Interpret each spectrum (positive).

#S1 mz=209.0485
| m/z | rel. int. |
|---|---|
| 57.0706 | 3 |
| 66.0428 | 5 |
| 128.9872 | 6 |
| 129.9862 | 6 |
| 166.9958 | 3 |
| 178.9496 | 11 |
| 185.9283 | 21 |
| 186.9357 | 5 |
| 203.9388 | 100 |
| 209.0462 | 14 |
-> Likely inorganic or metal-containing ion. This scan alone may not settle the call. Retention time: 84 s.

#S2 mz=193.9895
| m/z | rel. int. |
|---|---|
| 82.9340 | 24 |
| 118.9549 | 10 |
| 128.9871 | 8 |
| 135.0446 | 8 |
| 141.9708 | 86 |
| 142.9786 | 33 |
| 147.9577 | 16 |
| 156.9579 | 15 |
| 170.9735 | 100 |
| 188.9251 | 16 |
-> Likely inorganic or metal-containing ion. Retention time: 85 s.

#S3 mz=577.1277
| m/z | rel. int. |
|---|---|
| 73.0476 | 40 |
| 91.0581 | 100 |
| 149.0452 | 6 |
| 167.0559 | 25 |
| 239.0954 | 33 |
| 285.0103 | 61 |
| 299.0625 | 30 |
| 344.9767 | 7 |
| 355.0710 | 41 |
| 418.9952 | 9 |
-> Likely siloxane background ion. Retention time: 84 s.

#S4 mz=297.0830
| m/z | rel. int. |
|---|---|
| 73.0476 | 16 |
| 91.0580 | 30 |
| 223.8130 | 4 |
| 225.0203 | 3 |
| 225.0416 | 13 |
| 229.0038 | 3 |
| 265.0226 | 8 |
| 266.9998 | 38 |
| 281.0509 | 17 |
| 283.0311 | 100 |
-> Reads as iron adduct ion (FeC10H25O4S+). Retention time: 86 s.

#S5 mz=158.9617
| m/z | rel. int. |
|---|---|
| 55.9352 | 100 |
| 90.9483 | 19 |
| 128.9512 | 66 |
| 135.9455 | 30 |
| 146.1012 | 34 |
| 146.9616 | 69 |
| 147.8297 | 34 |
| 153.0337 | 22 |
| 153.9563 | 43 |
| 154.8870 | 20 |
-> Likely inorganic or metal-containing ion. Retention time: 86 s.

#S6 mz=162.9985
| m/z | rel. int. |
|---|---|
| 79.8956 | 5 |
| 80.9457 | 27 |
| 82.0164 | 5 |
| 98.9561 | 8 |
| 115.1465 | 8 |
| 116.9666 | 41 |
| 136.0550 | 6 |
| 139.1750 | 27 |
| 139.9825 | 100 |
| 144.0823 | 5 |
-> Likely inorganic or metal-containing ion. Retention time: 86 s.

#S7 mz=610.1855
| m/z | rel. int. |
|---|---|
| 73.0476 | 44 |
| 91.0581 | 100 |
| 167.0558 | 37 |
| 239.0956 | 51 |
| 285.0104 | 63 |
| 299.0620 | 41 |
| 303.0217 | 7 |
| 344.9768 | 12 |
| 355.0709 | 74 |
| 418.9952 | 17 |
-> Likely siloxane background ion. Retention time: 86 s.

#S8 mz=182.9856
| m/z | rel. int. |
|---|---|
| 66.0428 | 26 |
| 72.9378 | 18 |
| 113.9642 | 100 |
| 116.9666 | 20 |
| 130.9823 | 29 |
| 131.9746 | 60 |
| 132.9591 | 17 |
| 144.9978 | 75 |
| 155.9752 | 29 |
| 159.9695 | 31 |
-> Likely inorganic or metal-containing ion. Retention time: 84 s.

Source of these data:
Instrument: Q Exactive HF
Study design: Method validation of native metabolomics, where chymotrypsin is infused post-column to detect protein-small molecule binding. Runs include a cyanobacterial crude extract, blanks, QC and standards or purified compounds tested for binding.
Run type: standard
Project: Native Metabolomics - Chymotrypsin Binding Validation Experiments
Keywords: Native Metabolomics, Protease Binder, Protein-Metabolite Interaction
